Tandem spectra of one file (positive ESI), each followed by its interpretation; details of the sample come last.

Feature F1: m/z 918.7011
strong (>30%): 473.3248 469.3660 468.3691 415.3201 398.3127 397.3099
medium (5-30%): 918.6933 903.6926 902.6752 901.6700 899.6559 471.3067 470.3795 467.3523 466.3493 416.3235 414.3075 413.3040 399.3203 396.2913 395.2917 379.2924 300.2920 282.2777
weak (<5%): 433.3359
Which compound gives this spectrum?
Tentative composition C54H96NO10+. This ion alone may not settle the call. tR 6.2 min.
Peak formulas, by exact mass: m/z 282.2777 C18H36NO+; m/z 395.2917 C27H39O2+; m/z 396.2913 C26H38NO2+; m/z 397.3099 C27H41O2+; m/z 413.3040 C27H41O3+; m/z 415.3201 C27H43O3+; m/z 467.3523 C31H47O3+; m/z 468.3691 C27H50NO5+; m/z 469.3660 C31H49O3+; m/z 470.3795 C34H48N+; m/z 473.3248 C29H45O5+; m/z 901.6700 C54H93O10+; m/z 902.6752 C53H92NO10+; m/z 918.6933 C54H96NO10+ (precursor)

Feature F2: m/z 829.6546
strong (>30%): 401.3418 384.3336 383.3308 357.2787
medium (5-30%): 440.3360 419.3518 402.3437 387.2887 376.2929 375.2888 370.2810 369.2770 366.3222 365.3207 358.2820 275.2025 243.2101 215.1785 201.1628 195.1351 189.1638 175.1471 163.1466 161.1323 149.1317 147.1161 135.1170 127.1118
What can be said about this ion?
Low-mass fragments fit 161.1323 C12H17+, 149.1317 C11H17+, 147.1161 C11H15+, 135.1170 C10H15+. Formula: undetermined. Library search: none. tR 6.0 min.

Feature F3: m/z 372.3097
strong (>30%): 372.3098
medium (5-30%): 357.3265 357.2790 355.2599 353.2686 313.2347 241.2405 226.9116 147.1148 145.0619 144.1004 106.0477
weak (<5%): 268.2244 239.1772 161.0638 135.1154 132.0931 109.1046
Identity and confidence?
The ion is C21H42NO4+. A better scan would help confirm this. tR 6.4 min.

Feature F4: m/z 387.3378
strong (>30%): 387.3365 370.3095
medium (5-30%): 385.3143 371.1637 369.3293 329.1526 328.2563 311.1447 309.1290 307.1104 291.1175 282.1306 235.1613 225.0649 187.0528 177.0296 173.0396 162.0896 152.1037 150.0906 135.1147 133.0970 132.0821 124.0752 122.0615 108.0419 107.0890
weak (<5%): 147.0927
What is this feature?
Tentative composition C25H43N2O+. tR 6.5 min.

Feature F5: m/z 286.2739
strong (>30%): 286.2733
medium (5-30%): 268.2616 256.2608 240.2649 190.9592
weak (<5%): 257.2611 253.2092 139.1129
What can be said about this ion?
The ion is C17H36NO2+. A better scan would help confirm this. tR 6.1 min.

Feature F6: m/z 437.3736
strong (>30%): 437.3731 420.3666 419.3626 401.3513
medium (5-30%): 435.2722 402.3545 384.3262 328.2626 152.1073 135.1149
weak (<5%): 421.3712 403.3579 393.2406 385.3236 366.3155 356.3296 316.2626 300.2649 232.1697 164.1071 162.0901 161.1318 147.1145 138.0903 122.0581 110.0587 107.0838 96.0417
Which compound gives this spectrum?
Tentative composition C26H49N2O3+. tR 6.1 min.
Peak formulas, by exact mass: m/z 152.1073 C9H14NO+; m/z 162.0901 C10H12NO+; m/z 366.3155 C26H40N+; m/z 384.3262 C26H42NO+; m/z 401.3513 C26H45N2O+; m/z 419.3626 C26H47N2O2+; m/z 437.3731 C26H49N2O3+ (precursor)
Possible structures for C26H48N2O3 [M+H]+ (probability): CCCCCC(O)C=CC1CCC(=O)C1CCCCCCC(=O)NCCCCCCN (in silico), p=0.11; not listed, p=0.89

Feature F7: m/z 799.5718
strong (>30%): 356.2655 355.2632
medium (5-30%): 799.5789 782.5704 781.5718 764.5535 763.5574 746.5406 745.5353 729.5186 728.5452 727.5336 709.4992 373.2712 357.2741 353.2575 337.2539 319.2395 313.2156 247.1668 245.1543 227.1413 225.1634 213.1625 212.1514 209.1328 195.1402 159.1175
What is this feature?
Tentatively CC(CCC(=O)OC1CCC2(C)C(C1)CC(O)C1C2CC(O)C2(C)C(C(C)CCC(=O)O)CCC12)C1CCC2C3C(O)CC4CC(O)CCC4(C)C3CC(O)C12C or a related isomer (C48H78O9, [M+H]+). tR 6.3 min.
Peak formulas, by exact mass: m/z 159.1175 C12H15+; m/z 209.1328 C16H17+; m/z 213.1625 C16H21+; m/z 225.1634 C17H21+; m/z 227.1413 C16H19O+; m/z 245.1543 C16H21O2+; m/z 313.2156 C21H29O2+; m/z 319.2395 C24H31+; m/z 337.2539 C24H33O+; m/z 355.2632 C24H35O2+; m/z 373.2712 C24H37O3+; m/z 709.4992 C44H69O7+; m/z 727.5336 C48H71O5+; m/z 745.5353 C48H73O6+; m/z 764.5535 C48H76O7+•; m/z 799.5789 C48H79O9+ (precursor)
Possible structures for C48H78O9 [M+H]+ (probability): CC(CCC(=O)OC1CCC2(C)C(C1)CC(O)C1C2CC(O)C2(C)C(C(C)CCC(=O)O)CCC12)C1CCC2C3C(O)CC4CC(O)CCC4(C)C3CC(O)C12C, p=0.29; CC(CCC(=O)OC(=O)CCC(C)C1CCC2C3C(O)CC4CC(O)CCC4(C)C3CC(O)C12C)C1CCC2C3C(O)CC4CC(O)CCC4(C)C3CC(O)C12C, p=0.07; not listed, p=0.64

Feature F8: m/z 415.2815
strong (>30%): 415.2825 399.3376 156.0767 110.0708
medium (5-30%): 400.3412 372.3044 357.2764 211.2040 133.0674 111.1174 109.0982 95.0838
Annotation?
Tentative composition C24H40NaO4+. tR 6.0 min.
Peak formulas, by exact mass: m/z 111.1174 C8H15+; m/z 211.2040 C14H27O+; m/z 415.2825 C24H40NaO4+ (precursor)
Possible structures for C24H40O4 [M+Na]+ (probability): Deoxycholic acid, CC(CCC(=O)O)C1CCC2C3CCC4CC(O)CCC4(C)C3CC(O)C12C, p=0.30; not listed, p=0.70

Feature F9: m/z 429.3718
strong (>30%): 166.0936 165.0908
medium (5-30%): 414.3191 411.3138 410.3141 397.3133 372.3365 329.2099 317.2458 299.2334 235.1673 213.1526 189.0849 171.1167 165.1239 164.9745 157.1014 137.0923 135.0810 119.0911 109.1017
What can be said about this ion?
Tentative composition C29H49O2+. tR 6.1 min.
Peak formulas, by exact mass: m/z 109.1017 C8H13+; m/z 135.0810 C9H11O+; m/z 157.1014 C12H13+; m/z 165.0908 C10H13O2+; m/z 171.1167 C13H15+; m/z 235.1673 C15H23O2+; m/z 317.2458 C21H33O2+

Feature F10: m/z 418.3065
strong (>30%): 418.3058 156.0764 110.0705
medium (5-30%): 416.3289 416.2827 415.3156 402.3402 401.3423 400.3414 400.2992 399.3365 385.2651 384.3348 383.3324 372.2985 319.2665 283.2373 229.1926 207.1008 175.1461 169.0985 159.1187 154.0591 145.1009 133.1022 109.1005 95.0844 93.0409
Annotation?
Tentatively His-C18:2, CCCCCC=CCC=CCCCCCCCC(=O)NC(Cc1ncc[nH]1)C(=O)O or a related isomer (C24H39N3O3, [M+H]+). tR 6.0 min.

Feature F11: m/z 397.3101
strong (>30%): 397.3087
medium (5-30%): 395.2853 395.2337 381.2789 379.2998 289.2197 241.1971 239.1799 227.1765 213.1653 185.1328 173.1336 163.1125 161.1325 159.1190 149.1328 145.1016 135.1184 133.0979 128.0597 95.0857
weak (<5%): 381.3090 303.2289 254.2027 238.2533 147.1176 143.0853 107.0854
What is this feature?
Tentative composition C27H41O2+. tR 6.2 min.

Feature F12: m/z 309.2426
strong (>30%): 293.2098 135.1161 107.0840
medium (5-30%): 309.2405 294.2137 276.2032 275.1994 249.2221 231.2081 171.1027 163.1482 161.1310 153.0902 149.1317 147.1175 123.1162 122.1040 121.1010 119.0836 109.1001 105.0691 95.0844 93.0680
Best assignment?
Tentative composition C19H33O3+. tR 6.6 min.
Peak formulas, by exact mass: m/z 95.0844 C7H11+; m/z 105.0691 C8H9+; m/z 109.1001 C8H13+; m/z 121.1010 C9H13+; m/z 123.1162 C9H15+; m/z 135.1161 C10H15+; m/z 147.1175 C11H15+; m/z 149.1317 C11H17+; m/z 153.0902 C9H13O2+; m/z 163.1482 C12H19+; m/z 249.2221 C17H29O+; m/z 275.1994 C18H27O2+; m/z 293.2098 C18H29O3+; m/z 309.2405 C19H33O3+ (precursor)

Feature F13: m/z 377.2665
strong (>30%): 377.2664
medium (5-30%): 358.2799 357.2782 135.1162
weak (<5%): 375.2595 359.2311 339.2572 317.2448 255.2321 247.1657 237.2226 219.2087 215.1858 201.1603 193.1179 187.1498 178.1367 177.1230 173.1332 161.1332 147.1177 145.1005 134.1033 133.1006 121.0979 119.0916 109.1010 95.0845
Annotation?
Tentative composition C21H38NaO4+. This ion alone may not settle the call. tR 6.1 min.

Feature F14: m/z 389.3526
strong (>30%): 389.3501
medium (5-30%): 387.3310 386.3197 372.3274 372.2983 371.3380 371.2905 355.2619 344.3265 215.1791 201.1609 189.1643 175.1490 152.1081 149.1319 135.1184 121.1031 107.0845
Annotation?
Tentative composition C25H45N2O+. tR 6.5 min.

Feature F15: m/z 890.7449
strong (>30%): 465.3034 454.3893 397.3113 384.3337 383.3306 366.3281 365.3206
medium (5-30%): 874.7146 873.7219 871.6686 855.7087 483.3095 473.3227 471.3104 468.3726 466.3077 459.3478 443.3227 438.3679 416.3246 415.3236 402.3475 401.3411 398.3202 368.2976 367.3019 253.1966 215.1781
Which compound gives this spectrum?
Tentatively 5beta-cholestane-3alpha,7alpha,12alpha,26-tetrol, CC(CO)CCCC(C)C1CCC2C3C(O)CC4CC(O)CCC4(C)C3CC(O)C12C or a related isomer (C27H48O4, [2M+NH4]+). This ion alone may not settle the call. tR 6.1 min.
Peak formulas, by exact mass: m/z 215.1781 C16H23+; m/z 365.3206 C27H41+; m/z 366.3281 C27H42+•; m/z 383.3306 C27H43O+; m/z 397.3113 C27H41O2+; m/z 398.3202 C27H42O2+•; m/z 401.3411 C27H45O2+; m/z 402.3475 C27H46O2+•; m/z 415.3236 C30H41N+•; m/z 454.3893 C27H52NO4+; m/z 459.3478 C29H47O4+; m/z 468.3726 C35H48+•; m/z 471.3104 C29H43O5+; m/z 483.3095 C30H43O5+; m/z 855.7087 C54H95O7+; m/z 873.7219 C54H97O8+; m/z 874.7146 C53H96NO8+

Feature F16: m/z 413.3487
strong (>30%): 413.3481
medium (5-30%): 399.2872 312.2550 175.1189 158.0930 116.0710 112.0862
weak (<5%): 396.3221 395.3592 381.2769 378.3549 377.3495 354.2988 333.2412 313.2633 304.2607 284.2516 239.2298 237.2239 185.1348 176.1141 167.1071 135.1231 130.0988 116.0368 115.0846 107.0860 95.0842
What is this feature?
Tentatively C16:0 N-Acyl Arginine, CCCCCCCCCCCCCCCC(=O)NC(CCCN=C(N)N)C(=O)O or a related isomer (C22H44N4O3, [M+H]+). Likely class: Carboxylic acids and derivatives. tR 6.5 min.
Peak formulas, by exact mass: m/z 107.0860 C8H11+; m/z 112.0862 C5H10N3+; m/z 116.0368 C7H4N2+•; m/z 116.0710 C5H10NO2+; m/z 135.1231 C4H15N4O+; m/z 158.0930 C6H12N3O2+; m/z 167.1071 C10H15O2+; m/z 175.1189 C6H15N4O2+; m/z 304.2607 C15H34N3O3+; m/z 313.2633 C21H33N2+; m/z 354.2988 C21H40NO3+; m/z 396.3221 C22H42N3O3+; m/z 413.3481 C22H45N4O3+ (precursor)
Possible structures for C22H44N4O3 [M+H]+ (probability): C16:0 N-Acyl Arginine, CCCCCCCCCCCCCCCC(=O)NC(CCCN=C(N)N)C(=O)O, p=0.55; not listed, p=0.45

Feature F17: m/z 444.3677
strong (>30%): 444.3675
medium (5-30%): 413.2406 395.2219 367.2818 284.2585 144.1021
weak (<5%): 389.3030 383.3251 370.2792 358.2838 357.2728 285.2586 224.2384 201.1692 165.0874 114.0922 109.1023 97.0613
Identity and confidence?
Tentative composition C25H50NO5+. tR 6.0 min.

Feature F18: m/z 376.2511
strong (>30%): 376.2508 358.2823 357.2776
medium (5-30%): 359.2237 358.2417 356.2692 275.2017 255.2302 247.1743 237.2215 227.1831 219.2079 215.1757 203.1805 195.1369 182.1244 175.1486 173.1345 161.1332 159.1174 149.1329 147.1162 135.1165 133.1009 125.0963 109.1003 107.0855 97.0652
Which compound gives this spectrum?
Tentative composition C19H38NO4S+. This spectrum alone may not be enough to confirm it. tR 6.0 min.

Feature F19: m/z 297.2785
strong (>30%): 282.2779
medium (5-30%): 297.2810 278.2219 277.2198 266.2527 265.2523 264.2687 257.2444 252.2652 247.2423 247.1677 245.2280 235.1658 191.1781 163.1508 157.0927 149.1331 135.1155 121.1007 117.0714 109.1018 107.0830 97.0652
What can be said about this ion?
The ion is C19H37O2+. A better scan would help confirm this. Much of the strong signal is not assigned to this ion. tR 6.0 min.

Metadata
Organism: Homo sapiens
Acquired on: maXis
Study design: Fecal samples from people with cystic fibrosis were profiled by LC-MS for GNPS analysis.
Clinical group: cystic fibrosis
Material: feces
Title: CF Fecal study
